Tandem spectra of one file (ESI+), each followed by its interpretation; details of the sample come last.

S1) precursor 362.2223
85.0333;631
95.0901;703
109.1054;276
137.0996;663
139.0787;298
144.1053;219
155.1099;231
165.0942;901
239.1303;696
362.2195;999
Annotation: Tentative composition C17H32NO7+. Much of the strong signal is not assigned to this ion. It comes off at 183 s.

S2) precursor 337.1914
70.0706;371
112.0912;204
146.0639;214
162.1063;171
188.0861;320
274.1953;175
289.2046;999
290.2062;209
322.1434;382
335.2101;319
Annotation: Reads as calcium adduct ion (CaC18H33OS+). It comes off at 186 s.

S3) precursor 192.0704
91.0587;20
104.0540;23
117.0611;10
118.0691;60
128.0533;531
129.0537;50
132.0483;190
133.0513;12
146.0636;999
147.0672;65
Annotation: [M+H]+ of C7H13NO3S; best candidate, uncertain: N-acetyl-dl-methionine, CSCCC(NC(C)=O)C(=O)O. It comes off at 188 s.
Annotated peaks: m/z 118.0691 C5H12NS+ (C2H2O3 lost); m/z 128.0533 C6H10NS+ (CH2O2 + H2O lost); m/z 132.0483 C5H10NOS+ (C2H4O2 lost); m/z 146.0636 C6H12NOS+ (CH2O2 lost)
Structure candidates for C7H13NO3S [M+H]+, most likely first: 0.52 N-acetyl-dl-methionine, CSCCC(NC(C)=O)C(=O)O; 0.05 CC(=O)CNC(CCS)C(=O)O; 0.43 other

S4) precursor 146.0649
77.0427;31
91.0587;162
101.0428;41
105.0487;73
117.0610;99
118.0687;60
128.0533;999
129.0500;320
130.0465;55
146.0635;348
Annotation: Tentative composition C6H12NOS+. This scan alone may not settle the call. It comes off at 188 s.
Annotated peaks: m/z 91.0587 C4H11S+ (C2HNO lost); m/z 101.0428 C5H9S+ (CH3NO lost); m/z 118.0687 C5H12NS+ (CO lost); m/z 128.0533 C6H10NS+ (H2O lost); m/z 146.0635 C6H12NOS+ precursor

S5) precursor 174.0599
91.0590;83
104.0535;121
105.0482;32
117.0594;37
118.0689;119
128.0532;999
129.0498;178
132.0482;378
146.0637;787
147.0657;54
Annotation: Tentative composition C7H12NO2S+. It comes off at 189 s.
Annotated peaks: m/z 91.0590 C4H11S+ (C3HNO2 lost); m/z 104.0535 C4H10NS+ (C3H2O2 lost); m/z 118.0689 C5H12NS+ (C2O2 lost); m/z 128.0532 C6H10NS+ (CH2O2 lost); m/z 132.0482 C5H10NOS+ (C2H2O lost); m/z 146.0637 C6H12NOS+ (CO lost)
Structure candidates for C7H13NO3S [M+H-H2O]+, most likely first: 0.21 N-acetyl-dl-methionine, CSCCC(NC(C)=O)C(=O)O; 0.79 other

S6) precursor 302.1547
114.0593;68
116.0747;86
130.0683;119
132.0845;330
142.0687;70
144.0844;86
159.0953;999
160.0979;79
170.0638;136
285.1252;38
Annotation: Tentative formulas, best first: C13H24N3O3S+ 0.83. The first would be C13H23N3O3S as [M+H]+. Assuming C13H24N3O3S+: peaks explained: 170.0638 C8H12NOS+, 159.0953 C7H15N2S+, 144.0844 C7H14NS+, 142.0687 C7H12NS+, 132.0845 C6H14NS+, 130.0683 C6H12NS+. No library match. It comes off at 194 s.

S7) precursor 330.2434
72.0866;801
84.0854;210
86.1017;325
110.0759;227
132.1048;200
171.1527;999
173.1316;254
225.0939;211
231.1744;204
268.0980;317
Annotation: Tentative composition C16H32N3O4+. This scan alone may not settle the call. Much of the strong signal is not assigned to this ion. It comes off at 198 s.

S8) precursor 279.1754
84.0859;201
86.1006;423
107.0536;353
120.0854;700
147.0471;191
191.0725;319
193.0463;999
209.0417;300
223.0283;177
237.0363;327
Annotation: Tentative composition C20H23O+. Possibly formed in the source. Much of the strong signal is not assigned to this ion. It comes off at 199 s.

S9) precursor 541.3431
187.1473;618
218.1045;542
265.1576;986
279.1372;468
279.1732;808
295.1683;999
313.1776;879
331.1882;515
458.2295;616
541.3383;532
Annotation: Tentative composition C30H45N4O5+. This scan alone may not settle the call. It comes off at 204 s.
Annotated peaks: m/z 218.1045 C9H16NO5+; m/z 265.1576 C14H21N2O3+; m/z 279.1732 C15H23N2O3+; m/z 313.1776 C15H25N2O5+; m/z 541.3383 C30H45N4O5+ precursor

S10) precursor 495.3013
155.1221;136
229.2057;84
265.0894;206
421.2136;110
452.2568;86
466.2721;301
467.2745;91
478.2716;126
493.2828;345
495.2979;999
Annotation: Likely formula C28H38N4O4 ([M+H]+, ion C28H39N4O4+). This scan alone may not settle the call. It comes off at 204 s.
Annotated peaks: m/z 265.0894 C17H13O3+; m/z 421.2136 C25H29N2O4+ (C3H10N2 lost); m/z 452.2568 C26H34N3O4+ (C2H5N lost); m/z 466.2721 C27H36N3O4+ (CH3N lost); m/z 478.2716 C28H36N3O4+ (NH3 lost); m/z 495.2979 C28H39N4O4+ precursor
Structure candidates for C28H38N4O4 [M+H]+, most likely first: 0.10 O=C1CC2NCCCNCCCCN(CCCN1)C(=O)CCc1ccc(O)c(c1)Oc1ccc2cc1 (in silico); 0.90 other

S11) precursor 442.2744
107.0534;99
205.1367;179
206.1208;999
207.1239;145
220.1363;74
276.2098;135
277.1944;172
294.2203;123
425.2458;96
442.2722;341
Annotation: Likely formula C25H35N3O4 ([M+H]+, ion C25H36N3O4+). Class: Phenols. It comes off at 205 s.
Annotated peaks: m/z 205.1367 C12H17N2O+; m/z 206.1208 C12H16NO2+; m/z 220.1363 C13H18NO2+; m/z 276.2098 C16H26N3O+; m/z 294.2203 C16H28N3O2+; m/z 425.2458 C25H33N2O4+ (NH3 lost); m/z 442.2722 C25H36N3O4+ precursor
Structure candidates for C25H35N3O4 [M+H]+, most likely first: 0.11 NCCCCN(CCCNC(=O)CCc1ccc(O)cc1)C(=O)CCc1ccc(O)cc1 (in silico); 0.05 O=C(CCc1ccc(O)cc1)NCCCCNCCCNC(=O)CCc1ccc(O)cc1 (in silico); 0.84 other

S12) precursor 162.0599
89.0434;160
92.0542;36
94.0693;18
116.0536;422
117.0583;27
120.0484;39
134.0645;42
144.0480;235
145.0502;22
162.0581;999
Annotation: The ion is C6H12NO2S+. This scan alone may not settle the call. It comes off at 206 s.
Annotated peaks: m/z 89.0434 C4H9S+ (C2H3NO2 lost); m/z 92.0542 C3H10NS+ (C3H2O2 lost); m/z 116.0536 C5H10NS+ (CH2O2 lost); m/z 120.0484 C4H10NOS+ (C2H2O lost); m/z 134.0645 C5H12NOS+ (CO lost); m/z 144.0480 C6H10NOS+ (H2O lost); m/z 162.0581 C6H12NO2S+ precursor

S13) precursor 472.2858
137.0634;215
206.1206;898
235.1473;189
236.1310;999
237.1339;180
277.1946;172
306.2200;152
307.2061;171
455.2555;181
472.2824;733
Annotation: Tentative composition C26H38N3O5+. It comes off at 209 s.
Annotated peaks: m/z 206.1206 C12H16NO2+; m/z 236.1310 C13H18NO3+; m/z 306.2200 C17H28N3O2+; m/z 455.2555 C26H35N2O5+ (NH3 lost); m/z 472.2824 C26H38N3O5+ precursor
Structure candidates for C26H37N3O5 [M+H]+, most likely first: 0.07 COc1cc(CCC(=O)NCCCN(CCCCN)C(=O)CCc2ccc(O)cc2)ccc1O (in silico); 0.03 COc1cc(CCC(=O)NCCCCNCCCNC(=O)CCc2ccc(O)cc2)ccc1O (in silico); 0.90 other

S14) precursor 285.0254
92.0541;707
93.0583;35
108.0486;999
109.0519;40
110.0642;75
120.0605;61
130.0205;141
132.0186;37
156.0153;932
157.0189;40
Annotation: [M+H]+ of C10H9ClN4O2S, probably Sulfachloropyridazine, Nc1ccc(S(=O)(=O)Nc2ccc(Cl)nn2)cc1. It comes off at 209 s.

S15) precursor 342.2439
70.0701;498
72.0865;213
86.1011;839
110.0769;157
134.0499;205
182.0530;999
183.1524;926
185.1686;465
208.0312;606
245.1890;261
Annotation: Tentative composition C17H32N3O4+. This scan alone may not settle the call. Much of the strong signal is not assigned to this ion. It comes off at 214 s.

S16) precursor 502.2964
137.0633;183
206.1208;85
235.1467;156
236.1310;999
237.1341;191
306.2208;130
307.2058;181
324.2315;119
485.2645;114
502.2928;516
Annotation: Tentative composition C27H40N3O6+. It comes off at 216 s.
Annotated peaks: m/z 235.1467 C13H19N2O2+; m/z 236.1310 C13H18NO3+; m/z 485.2645 C27H37N2O6+ (NH3 lost)
Structure candidates for C27H39N3O6 [M+H]+, most likely first: 0.09 COc1cc(CCC(=O)NCCCN(CCCCN)C(=O)CCc2ccc(O)c(OC)c2)ccc1O (in silico); 0.04 COc1cc(CCC(=O)NCCCCNCCCNC(=O)CCc2ccc(O)c(OC)c2)ccc1O (in silico); 0.87 other

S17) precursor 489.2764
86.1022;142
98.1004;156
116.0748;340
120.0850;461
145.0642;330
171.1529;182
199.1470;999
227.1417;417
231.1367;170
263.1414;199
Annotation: Tentative composition C25H37N4O6+. It comes off at 221 s.
Annotated peaks: m/z 199.1470 C10H19N2O2+; m/z 227.1417 C11H19N2O3+; m/z 231.1367 C10H19N2O4+; m/z 263.1414 C14H19N2O3+

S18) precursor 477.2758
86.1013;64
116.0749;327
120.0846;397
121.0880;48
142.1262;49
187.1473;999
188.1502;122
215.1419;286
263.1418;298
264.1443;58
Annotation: Tentative composition C24H37N4O6+. This scan alone may not settle the call. It comes off at 224 s.

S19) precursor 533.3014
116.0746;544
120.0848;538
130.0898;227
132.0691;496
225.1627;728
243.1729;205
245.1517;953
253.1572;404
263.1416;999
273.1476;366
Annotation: Tentative composition C27H41N4O7+. It comes off at 225 s.
Annotated peaks: m/z 225.1627 C12H21N2O2+; m/z 243.1729 C12H23N2O3+; m/z 245.1517 C11H21N2O4+; m/z 253.1572 C13H21N2O3+; m/z 263.1416 C14H19N2O3+

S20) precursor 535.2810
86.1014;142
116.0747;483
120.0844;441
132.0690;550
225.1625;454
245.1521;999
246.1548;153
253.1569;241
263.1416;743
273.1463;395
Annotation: Likely formula C26H38N4O8 ([M+H]+, ion C26H39N4O8+). This scan alone may not settle the call. It comes off at 226 s.
Annotated peaks: m/z 225.1625 C12H21N2O2+; m/z 245.1521 C11H21N2O4+; m/z 253.1569 C13H21N2O3+; m/z 263.1416 C14H19N2O3+; m/z 273.1463 C12H21N2O5+

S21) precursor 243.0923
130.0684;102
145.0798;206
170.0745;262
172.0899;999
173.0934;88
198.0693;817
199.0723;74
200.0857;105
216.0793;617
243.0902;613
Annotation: Neutral losses: HNCO to 200.0857, CH3NO to 198.0693. Formula: undetermined. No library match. It comes off at 230 s.

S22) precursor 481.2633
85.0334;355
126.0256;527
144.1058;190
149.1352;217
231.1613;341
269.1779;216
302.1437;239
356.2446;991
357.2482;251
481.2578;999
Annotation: Likely formula C21H40N2O8S ([M+H]+, ion C21H41N2O8S+). This scan alone may not settle the call. It comes off at 234 s.
Annotated peaks: m/z 231.1613 C12H23O4+; m/z 269.1779 C15H25O4+; m/z 302.1437 C14H24NO4S+; m/z 356.2446 C19H34NO5+; m/z 481.2578 C21H41N2O8S+ precursor
Structure candidates for C21H40N2O8S [M+H]+, most likely first: 0.16 C[N+](C)(C)CC(CC(=O)[O-])OC(=O)CCCCCCCCCCC(=O)NCCS(=O)(=O)O (in silico); 0.84 other

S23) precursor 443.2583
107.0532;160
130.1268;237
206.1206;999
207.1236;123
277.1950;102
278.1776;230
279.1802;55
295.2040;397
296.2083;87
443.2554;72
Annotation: Likely formula C25H34N2O5 ([M+H]+, ion C25H35N2O5+). This scan alone may not settle the call. It comes off at 236 s.
Annotated peaks: m/z 206.1206 C12H16NO2+; m/z 278.1776 C16H24NO3+; m/z 295.2040 C16H27N2O3+; m/z 443.2554 C25H35N2O5+ precursor

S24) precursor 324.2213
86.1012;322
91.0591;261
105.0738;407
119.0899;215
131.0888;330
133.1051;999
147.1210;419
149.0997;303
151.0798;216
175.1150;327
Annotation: Tentative composition C18H30NO4+. Much of the strong signal is not assigned to this ion. It comes off at 237 s.

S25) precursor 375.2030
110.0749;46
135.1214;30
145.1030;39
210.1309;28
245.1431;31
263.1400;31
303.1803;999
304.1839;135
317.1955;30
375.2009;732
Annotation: Likely formula C16H32O8 ([M+Na]+, ion C16H32NaO8+). This scan alone may not settle the call. It comes off at 238 s.
Structure candidates for C16H32O8 [M+Na]+, most likely first: 0.08 CCCOCCOCCOCCOCCOCCOCCC(=O)O; 0.06 CC(C)OCCOCCOCCOCCOCCOCCC(=O)O; 0.86 other

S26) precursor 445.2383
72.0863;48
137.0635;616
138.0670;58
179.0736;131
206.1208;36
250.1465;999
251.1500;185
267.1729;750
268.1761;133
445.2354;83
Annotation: Likely formula C24H32N2O6 ([M+H]+, ion C24H33N2O6+). This scan alone may not settle the call. It comes off at 239 s.
Annotated peaks: m/z 250.1465 C14H20NO3+; m/z 267.1729 C14H23N2O3+; m/z 445.2354 C24H33N2O6+ precursor
Structure candidates for C24H32N2O6 [M+H]+, most likely first: 0.48 JBIR-94, COc1cc(CCC(=O)NCCCCNC(=O)CCc2ccc(O)c(OC)c2)ccc1O; 0.52 other

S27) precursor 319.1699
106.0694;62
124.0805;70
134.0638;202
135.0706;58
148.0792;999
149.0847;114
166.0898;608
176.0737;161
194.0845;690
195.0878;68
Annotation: Tentative composition C17H23N2O4+. This scan alone may not settle the call. Much of the strong signal is not assigned to this ion. It comes off at 246 s.

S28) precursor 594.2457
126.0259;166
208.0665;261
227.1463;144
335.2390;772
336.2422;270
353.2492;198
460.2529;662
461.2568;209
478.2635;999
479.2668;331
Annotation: Likely formula C26H43NO10S2 ([M+H]+, ion C26H44NO10S2+). Class: Steroids and steroid derivatives. It comes off at 247 s.
Annotated peaks: m/z 208.0665 C7H14NO4S+; m/z 335.2390 C24H31O+; m/z 353.2492 C24H33O2+
Structure candidates for C26H43NO10S2 [M+H]+, most likely first: 0.04 CC(CCC(=O)NCCS(=O)(=O)O)C1CCC2C3C(=O)CC4CC(OS(=O)(=O)O)CCC4(C)C3CC(O)C12C (in silico); 0.03 CC(CCC(=O)NCCS(=O)(=O)O)C1CCC2C3C(OS(=O)(=O)O)CC4CC(=O)CCC4(C)C3CC(O)C12C (in silico); 0.03 CC(CCC(=O)NCCS(=O)(=O)O)C1CCC2C3C(O)CC4CC(=O)CCC4(C)C3CC(OS(=O)(=O)O)C12C (in silico); 0.90 other

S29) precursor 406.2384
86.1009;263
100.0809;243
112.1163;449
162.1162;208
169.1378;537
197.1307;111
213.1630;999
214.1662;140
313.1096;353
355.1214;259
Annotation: Tentative composition C21H32N3O5+. This scan alone may not settle the call. Much of the strong signal is not assigned to this ion. It comes off at 249 s.

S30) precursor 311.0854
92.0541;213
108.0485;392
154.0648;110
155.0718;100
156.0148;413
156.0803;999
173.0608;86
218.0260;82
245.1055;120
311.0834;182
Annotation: [M+H]+ of C12H14N4O4S; best candidate, uncertain: Sulfadimethoxine, COc1cc(NS(=O)(=O)c2ccc(N)cc2)nc(OC)n1. This scan alone may not settle the call. It comes off at 250 s.
Annotated peaks: m/z 92.0541 C3H10NS+; m/z 108.0485 C3H10NOS+; m/z 155.0718 C8H11O3+; m/z 156.0803 C11H10N+; m/z 218.0260 C6H8N3O4S+ (C6H7N lost); m/z 245.1055 C12H13N4O2+ (H2O2S lost); m/z 311.0834 C12H15N4O4S+ precursor
Structure candidates for C12H14N4O4S [M+H]+, most likely first: 0.56 Sulfadimethoxine, COc1cc(NS(=O)(=O)c2ccc(N)cc2)nc(OC)n1; 0.05 Sulfadoxine, COc1ncnc(NS(=O)(=O)c2ccc(N)cc2)c1OC; 0.04 sulphamoprine, COc1cc(OC)nc(NS(=O)(=O)c2ccc(N)cc2)n1; 0.35 other

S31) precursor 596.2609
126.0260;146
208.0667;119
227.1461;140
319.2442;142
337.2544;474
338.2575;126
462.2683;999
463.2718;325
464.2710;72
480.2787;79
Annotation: Tentatively 3-Sulfocholyltaurine, CC(CCC(=O)NCCS(=O)(=O)O)C1CCC2C3C(O)CC4CC(OS(=O)(=O)O)CCC4(C)C3CC(O)C12C or a related isomer (C26H45NO10S2, [M+H]+). Class: Steroids and steroid derivatives. It comes off at 250 s.
Annotated peaks: m/z 208.0667 C7H14NO4S+; m/z 319.2442 C24H31+; m/z 337.2544 C24H33O+
Structure candidates for C26H45NO10S2 [M+H]+, most likely first: 0.40 3-Sulfocholyltaurine, CC(CCC(=O)NCCS(=O)(=O)O)C1CCC2C3C(O)CC4CC(OS(=O)(=O)O)CCC4(C)C3CC(O)C12C; 0.13 CC(CCC(=O)NCCS(=O)(=O)O)C1CCC2C3C(OS(=O)(=O)O)CC4CC(O)CCC4(C)C3CC(O)C12C; 0.06 CC(CCC(=O)NCCS(=O)(=O)O)C1CCC2C3C(OS(=O)(=O)O)C(O)C4CC(O)CCC4(C)C3CCC12C; 0.41 other

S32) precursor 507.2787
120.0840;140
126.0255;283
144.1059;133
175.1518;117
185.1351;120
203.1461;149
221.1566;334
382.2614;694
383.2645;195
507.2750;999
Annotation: Tentative composition C23H43N2O8S+. It comes off at 253 s.
Annotated peaks: m/z 120.0840 C5H14NS+; m/z 185.1351 C14H17+; m/z 507.2750 C23H43N2O8S+ precursor

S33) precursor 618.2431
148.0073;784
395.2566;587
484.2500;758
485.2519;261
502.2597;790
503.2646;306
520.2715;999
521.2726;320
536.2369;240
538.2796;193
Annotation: Tentatively 3-Sulfocholyltaurine, CC(CCC(=O)NCCS(=O)(=O)O)C1CCC2C3C(O)CC4CC(OS(=O)(=O)O)CCC4(C)C3CC(O)C12C or a related isomer (C26H45NO10S2, [M+Na]+). It comes off at 256 s.
Annotated peaks: m/z 148.0073 C4H6NO3S+; m/z 520.2715 C26H43NNaO6S+ (H2O4S lost)
Structure candidates for C26H45NO10S2 [M+Na]+, most likely first: 0.13 3-Sulfocholyltaurine, CC(CCC(=O)NCCS(=O)(=O)O)C1CCC2C3C(O)CC4CC(OS(=O)(=O)O)CCC4(C)C3CC(O)C12C; 0.09 CC(CCC(=O)NCCS(=O)(=O)O)C1CCC2C3C(OS(=O)(=O)O)CC4CC(O)CCC4(C)C3CC(O)C12C; 0.07 CC(CCC(=O)NCCS(=O)(=O)O)C1CCC2C3C(OS(=O)(=O)O)C(O)C4CC(O)CCC4(C)C3CCC12C; 0.71 other

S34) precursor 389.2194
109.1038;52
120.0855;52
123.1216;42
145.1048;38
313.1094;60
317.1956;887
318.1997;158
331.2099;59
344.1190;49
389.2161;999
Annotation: [M+Na]+ of C17H34O8; best candidate, uncertain: CCCCOCCOCCOCCOCCOCCOCCC(=O)O. This scan alone may not settle the call. It comes off at 256 s.
Annotated peaks: m/z 331.2099 C15H32NaO6+ (C2H2O2 lost); m/z 389.2161 C17H34NaO8+ precursor
Structure candidates for C17H34O8 [M+Na]+, most likely first: 0.61 CCCCOCCOCCOCCOCCOCCOCCC(=O)O; 0.39 other

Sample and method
Organism: Mus musculus
Acquired on: impact
Preparation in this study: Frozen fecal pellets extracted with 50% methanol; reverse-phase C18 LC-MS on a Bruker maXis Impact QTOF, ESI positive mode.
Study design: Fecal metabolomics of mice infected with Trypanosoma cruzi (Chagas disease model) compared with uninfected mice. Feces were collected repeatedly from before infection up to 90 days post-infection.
Material: feces
Treatment: Trypanosoma cruzi infection (CL+Luc)
Time: day 0 post-infection
Method: LC-MS C18 positive ESI, maXis Impact
Latitude and longitude as deposited: 32.84 N, 117.26 W
Infection phase: pre
Health: Chagas disease (infected)
Extract: 50% methanol
Accession: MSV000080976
